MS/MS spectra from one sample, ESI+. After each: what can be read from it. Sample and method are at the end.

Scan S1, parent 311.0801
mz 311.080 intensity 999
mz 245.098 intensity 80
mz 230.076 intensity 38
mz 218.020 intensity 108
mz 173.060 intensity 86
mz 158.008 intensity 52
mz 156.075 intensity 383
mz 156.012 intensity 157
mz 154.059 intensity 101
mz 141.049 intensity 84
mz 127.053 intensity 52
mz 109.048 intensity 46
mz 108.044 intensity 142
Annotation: [M+H]+ of C12H14N4O4S, probably Sulfadimethoxine, COc1cc(NS(=O)(=O)c2ccc(N)cc2)nc(OC)n1. Class: Benzene and substituted derivatives. (p = 0.76). It comes off at 286 s.
Possible structures for C12H14N4O4S [M+H]+ (probability): Sulfadimethoxine, COc1cc(NS(=O)(=O)c2ccc(N)cc2)nc(OC)n1, p=0.76 | sulphamoprine, COc1cc(OC)nc(NS(=O)(=O)c2ccc(N)cc2)n1, p=0.09 | Sulfadoxine, COc1ncnc(NS(=O)(=O)c2ccc(N)cc2)c1OC, p=0.05 | other, p=0.10
Annotated peaks: 108.044: C6H6NO+ | 127.053: C10H7+ | 156.012: C6H6NO2S+ (*S(=O)(=O)c1ccc(N)cc1) | 156.075: C6H10N3O2+ (*Nc1cc(OC)nc(OC)n1) | 311.080: C12H15N4O4S+ (precursor)

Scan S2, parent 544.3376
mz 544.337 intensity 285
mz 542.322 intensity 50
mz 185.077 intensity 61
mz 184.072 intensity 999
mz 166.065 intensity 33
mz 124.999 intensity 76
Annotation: A weak lead: LPC 20:4, C28H50NO7P, [M+H]+. (p = 0.53). It comes off at 446 s.

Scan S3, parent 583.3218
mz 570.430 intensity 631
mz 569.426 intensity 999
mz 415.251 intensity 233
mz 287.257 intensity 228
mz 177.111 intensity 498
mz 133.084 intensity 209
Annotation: Ion formula probably C27H52O11P+. This scan alone may not settle the call. Some main peaks are unassigned, so the spectrum may be mixed. It comes off at 497 s.

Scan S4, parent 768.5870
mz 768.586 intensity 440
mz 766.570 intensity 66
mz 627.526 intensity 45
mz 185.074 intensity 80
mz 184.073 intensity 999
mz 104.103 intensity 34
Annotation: Lipid PC O-36:4 (C44H82NO7P, [M+H]+); chains and positions are not fixed. This scan alone may not settle the call. (p = 0.90). It comes off at 545 s.

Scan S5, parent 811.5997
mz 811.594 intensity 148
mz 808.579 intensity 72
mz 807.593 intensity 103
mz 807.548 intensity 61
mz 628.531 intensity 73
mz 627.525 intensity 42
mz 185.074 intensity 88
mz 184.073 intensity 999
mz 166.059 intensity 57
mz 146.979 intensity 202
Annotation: Likely the lipid PC 38:4 (C46H84NO8P, [M+H]+). The selected precursor is its M+1 isotope peak. (p = 0.77). It comes off at 583 s.

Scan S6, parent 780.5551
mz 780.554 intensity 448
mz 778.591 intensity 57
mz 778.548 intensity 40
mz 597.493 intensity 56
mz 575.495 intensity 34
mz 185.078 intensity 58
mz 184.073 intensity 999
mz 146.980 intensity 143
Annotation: Ion formula probably C42H80NNaO8P+. This ion alone may not settle the call. (p = 0.87). It comes off at 585 s.

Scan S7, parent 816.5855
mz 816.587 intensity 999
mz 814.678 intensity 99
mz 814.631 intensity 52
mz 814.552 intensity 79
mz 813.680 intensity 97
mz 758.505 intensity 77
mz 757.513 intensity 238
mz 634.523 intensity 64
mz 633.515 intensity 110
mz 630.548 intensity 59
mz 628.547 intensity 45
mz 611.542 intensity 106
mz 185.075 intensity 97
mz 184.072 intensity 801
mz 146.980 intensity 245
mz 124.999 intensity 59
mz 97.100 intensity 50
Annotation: Ion formula probably C46H84NNaO7P+. Class: Glycerophospholipids. (p = 0.85). It comes off at 593 s.
Annotated peaks: 97.100: C7H13+ | 611.542: C41H71O3+ | 757.513: C43H75NaO7P+ (loss of C3H9N) | 758.505: C42H74NNaO7P+ (loss of C4H10) | 816.587: C46H84NNaO7P+ (precursor)

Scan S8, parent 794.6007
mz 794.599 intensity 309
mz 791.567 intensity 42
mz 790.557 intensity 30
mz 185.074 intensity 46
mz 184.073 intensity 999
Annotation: Ion formula probably C46H85NO7P+. Class: Glycerophospholipids. (p = 0.63). It comes off at 606 s.

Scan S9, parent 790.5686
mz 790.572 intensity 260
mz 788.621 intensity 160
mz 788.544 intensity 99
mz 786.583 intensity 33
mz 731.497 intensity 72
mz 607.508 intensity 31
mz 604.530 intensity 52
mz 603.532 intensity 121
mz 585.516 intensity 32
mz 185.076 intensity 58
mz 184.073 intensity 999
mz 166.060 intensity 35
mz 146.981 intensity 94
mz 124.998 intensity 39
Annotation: Ion formula probably C44H82NNaO7P+. Class: Glycerophospholipids. (p = 0.74). It comes off at 608 s.
Annotated peaks: 731.497: C41H73NaO7P+ (loss of C3H9N) | 790.572: C44H82NNaO7P+ (precursor)

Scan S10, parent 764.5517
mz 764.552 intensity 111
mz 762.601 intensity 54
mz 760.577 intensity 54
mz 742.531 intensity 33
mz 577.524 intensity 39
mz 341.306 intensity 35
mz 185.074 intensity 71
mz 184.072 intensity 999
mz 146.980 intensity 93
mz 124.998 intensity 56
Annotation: Ion formula probably C42H80NNaO7P+. This ion alone may not settle the call. (p = 0.77). It comes off at 611 s.

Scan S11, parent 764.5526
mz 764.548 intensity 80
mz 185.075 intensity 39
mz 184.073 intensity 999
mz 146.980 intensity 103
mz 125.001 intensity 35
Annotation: Ion formula probably C42H80NNaO7P+. Class: Glycerophospholipids. This ion alone may not settle the call. (p = 0.89). It comes off at 613 s.

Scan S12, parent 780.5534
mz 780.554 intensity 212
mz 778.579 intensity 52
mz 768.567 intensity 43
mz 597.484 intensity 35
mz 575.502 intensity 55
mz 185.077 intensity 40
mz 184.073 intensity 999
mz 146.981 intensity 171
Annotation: Ion formula probably C42H80NNaO8P+. Class: Glycerophospholipids. (p = 0.62). It comes off at 618 s.

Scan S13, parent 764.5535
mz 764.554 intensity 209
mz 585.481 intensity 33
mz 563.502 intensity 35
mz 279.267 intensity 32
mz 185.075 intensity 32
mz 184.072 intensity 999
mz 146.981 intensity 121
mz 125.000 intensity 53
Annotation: Ion formula probably C42H80NNaO7P+. This ion alone may not settle the call. (p = 0.54). It comes off at 624 s.

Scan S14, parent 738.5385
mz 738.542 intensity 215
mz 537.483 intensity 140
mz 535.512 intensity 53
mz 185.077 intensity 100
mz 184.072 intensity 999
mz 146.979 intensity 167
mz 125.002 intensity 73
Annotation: Likely formula C42H76NO7P ([M+H]+, ion C42H77NO7P+). Class: Glycerophospholipids. This scan alone may not settle the call. (p = 0.87). It comes off at 624 s.
Annotated peaks: 537.483: C34H65O4+ | 738.542: C42H77NO7P+ (precursor)

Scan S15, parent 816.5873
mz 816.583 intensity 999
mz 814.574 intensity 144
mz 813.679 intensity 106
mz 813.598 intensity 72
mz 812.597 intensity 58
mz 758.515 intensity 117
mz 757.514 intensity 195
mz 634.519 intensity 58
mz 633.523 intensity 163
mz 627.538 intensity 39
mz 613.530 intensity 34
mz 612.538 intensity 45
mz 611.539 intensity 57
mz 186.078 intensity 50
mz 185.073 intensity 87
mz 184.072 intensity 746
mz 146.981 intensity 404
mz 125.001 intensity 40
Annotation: Ion formula probably C46H84NNaO7P+. Class: Glycerophospholipids. (p = 0.77). It comes off at 625 s.
Annotated peaks: 757.514: C43H75NaO7P+ (loss of C3H9N) | 816.583: C46H84NNaO7P+ (precursor)

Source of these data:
Organism: Homo sapiens
MS platform: maXis
Material: lung tissue
Clinical group: cystic fibrosis
Extract: ethyl acetate:methanol:water 2:2:1
Data set: Cystic Fibrosis Human lung tissue
Accession: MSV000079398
